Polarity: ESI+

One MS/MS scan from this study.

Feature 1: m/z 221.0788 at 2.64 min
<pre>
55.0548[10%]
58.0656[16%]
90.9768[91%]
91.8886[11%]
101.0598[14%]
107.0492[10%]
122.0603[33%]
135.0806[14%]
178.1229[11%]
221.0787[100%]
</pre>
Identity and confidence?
Ion formula probably C10H14NaO4+. Another ion of the same compound would help confirm this. Much of the strong signal is not assigned to this ion.
